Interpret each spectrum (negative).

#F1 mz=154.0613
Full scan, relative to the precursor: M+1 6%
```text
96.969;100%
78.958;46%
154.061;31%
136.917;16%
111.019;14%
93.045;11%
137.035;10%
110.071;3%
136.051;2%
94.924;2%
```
The ion is C6H8N3O2-. Some main peaks are unassigned, so the spectrum may be mixed. RT 0.5 min. Collision energy 40.

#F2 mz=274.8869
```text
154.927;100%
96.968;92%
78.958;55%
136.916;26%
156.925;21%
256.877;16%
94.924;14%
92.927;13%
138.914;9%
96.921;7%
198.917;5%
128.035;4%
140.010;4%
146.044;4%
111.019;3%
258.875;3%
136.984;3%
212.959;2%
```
Likely inorganic or metal-containing ion. RT 0.6 min. Collision energy 40.

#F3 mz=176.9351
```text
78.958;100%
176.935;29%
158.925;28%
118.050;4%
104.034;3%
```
Neutral losses: H2O to 158.925, H3PO4 to 78.958. Formula: undetermined. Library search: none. RT 0.6 min. Collision energy 40.

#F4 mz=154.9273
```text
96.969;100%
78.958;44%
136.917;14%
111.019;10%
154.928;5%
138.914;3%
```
Likely inorganic or metal-containing ion. RT 0.6 min. Collision energy 40.

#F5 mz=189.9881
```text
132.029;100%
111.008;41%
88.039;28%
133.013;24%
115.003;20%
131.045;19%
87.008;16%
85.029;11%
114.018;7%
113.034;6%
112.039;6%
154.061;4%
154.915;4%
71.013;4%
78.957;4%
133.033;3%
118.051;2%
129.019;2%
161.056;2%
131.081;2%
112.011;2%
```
Formula: undetermined. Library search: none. RT 0.6 min. Collision energy 40.

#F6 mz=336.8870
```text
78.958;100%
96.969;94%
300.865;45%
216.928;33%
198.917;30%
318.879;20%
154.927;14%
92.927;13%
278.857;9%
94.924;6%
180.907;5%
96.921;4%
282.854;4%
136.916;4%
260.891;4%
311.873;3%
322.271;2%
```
Likely inorganic or metal-containing ion. RT 0.6 min. Collision energy 40.

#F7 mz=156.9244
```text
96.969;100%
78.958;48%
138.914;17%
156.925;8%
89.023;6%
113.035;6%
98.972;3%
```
Likely inorganic or metal-containing ion. RT 0.6 min. Collision energy 40.

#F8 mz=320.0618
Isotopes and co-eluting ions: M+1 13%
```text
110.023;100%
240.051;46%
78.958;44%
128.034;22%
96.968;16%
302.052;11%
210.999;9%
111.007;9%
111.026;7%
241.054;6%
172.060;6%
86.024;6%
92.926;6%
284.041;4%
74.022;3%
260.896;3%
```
Formula: undetermined. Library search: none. RT 0.6 min. Collision energy 40.

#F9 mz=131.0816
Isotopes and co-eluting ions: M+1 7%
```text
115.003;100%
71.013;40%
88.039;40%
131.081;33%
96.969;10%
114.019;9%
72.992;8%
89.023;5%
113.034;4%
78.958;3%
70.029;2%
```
Ion C5H11N2O2-, likely [M-H]- of C5H12N2O2; structure open. RT 0.6 min. Collision energy 40.

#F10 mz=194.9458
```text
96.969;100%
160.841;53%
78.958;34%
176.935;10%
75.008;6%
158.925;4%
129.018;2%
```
Likely inorganic or metal-containing ion. RT 0.6 min. Collision energy 40.

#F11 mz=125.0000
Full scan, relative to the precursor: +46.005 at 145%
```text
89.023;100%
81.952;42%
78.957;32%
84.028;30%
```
Likely inorganic or metal-containing ion. A better scan would help confirm this. RT 0.6 min. Collision energy 40.

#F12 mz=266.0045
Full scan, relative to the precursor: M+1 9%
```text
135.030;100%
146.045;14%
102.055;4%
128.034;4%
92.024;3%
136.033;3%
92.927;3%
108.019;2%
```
Formula: undetermined. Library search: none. RT 0.6 min. Collision energy 40.

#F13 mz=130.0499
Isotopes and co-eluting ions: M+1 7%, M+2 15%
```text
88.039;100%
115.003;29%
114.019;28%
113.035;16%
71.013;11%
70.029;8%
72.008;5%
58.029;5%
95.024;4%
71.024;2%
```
Ion C5H8NO3-, likely [M-H]- of C5H9NO3; structure open. RT 0.6 min. Collision energy 40.
Peaks:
- 114.019 C4H4NO3- (CH4 lost)
- 88.039 C3H6NO2- (C2H2O lost)
- 72.008 C2H2NO2- (C3H6O lost)
- 71.013 C3H3O2- (C2H5NO lost)
- 70.029 C3H4NO- (C2H4O2 lost)
- 58.029 C2H4NO- (C3H4O2 lost)
Structure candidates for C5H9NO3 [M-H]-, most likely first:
- N-acetylalanine, CC(=O)NC(C)C(=O)O (45%)
- 2-(1-hydroxyethenylamino)propanoic acid, C=C(O)NC(C)C(=O)O (4%)
- none of these (51%)

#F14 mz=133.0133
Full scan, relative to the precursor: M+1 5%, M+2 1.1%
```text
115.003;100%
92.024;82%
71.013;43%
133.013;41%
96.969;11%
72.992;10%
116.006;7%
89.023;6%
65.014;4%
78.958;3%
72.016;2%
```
[M-H]- of C4H6O5; a weak lead is Malic acid, O=C(O)CC(O)C(=O)O or something close to it. RT 0.6 min. Collision energy 40.
Peaks:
- 133.013 C4H5O5- precursor
- 115.003 C4H3O4- (H2O lost)
- 89.023 C3H5O3- (CO2 lost)
- 72.992 C2HO3- (C2H4O2 lost)
- 71.013 C3H3O2- (CH2O3 lost)
Structure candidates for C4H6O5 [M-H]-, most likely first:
- Malic acid, O=C(O)CC(O)C(=O)O (23%)
- 2,4,4-trihydroxybut-3-enoic acid, O=C(O)C(O)C=C(O)O (7%)
- 2,3-dihydroxy-4-oxobutanoic acid, O=CC(O)C(O)C(=O)O (4%)
- none of these (66%)

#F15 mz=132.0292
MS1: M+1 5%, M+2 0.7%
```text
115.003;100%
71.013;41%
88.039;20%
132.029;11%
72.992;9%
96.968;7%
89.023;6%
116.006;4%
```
[M-H]- of C4H7NO4; a weak lead is Aspartic acid, NC(CC(=O)O)C(=O)O or something close to it. RT 0.6 min. Collision energy 40.
Peaks:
- 132.029 C4H6NO4- precursor
- 115.003 C4H3O4- (NH3 lost)
- 89.023 C3H5O3- (HNCO lost)
- 88.039 C3H6NO2- (CO2 lost)
- 72.992 C2HO3- (C2H5NO lost)
- 71.013 C3H3O2- (CH3NO2 lost)
Structure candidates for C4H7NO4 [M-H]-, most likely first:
- Aspartic acid, NC(CC(=O)O)C(=O)O (48%)
- 4-amino-2-hydroxy-4-oxobutanoic acid, NC(=O)CC(O)C(=O)O (9%)
- none of these (43%)

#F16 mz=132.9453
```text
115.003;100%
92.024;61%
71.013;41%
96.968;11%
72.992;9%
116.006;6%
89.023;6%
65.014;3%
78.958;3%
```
Formula: undetermined. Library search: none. The spectrum may be mixed. RT 0.6 min. Collision energy 40.

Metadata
Source: Homo sapiens
MS platform: Thermo Q Exactive HF-X Orbitrap
Genotype: non-targeting control shRNA
Strain: SNU-668 Erastin-resistant
Material: gastric cancer cells
Method: negative ion mode
Sample metadata: treatment: Control; chromatography: Reversed phase; ACQUITY UPLC HSS T3 (100 x 2.1 mm, 1.8 µm)
Project: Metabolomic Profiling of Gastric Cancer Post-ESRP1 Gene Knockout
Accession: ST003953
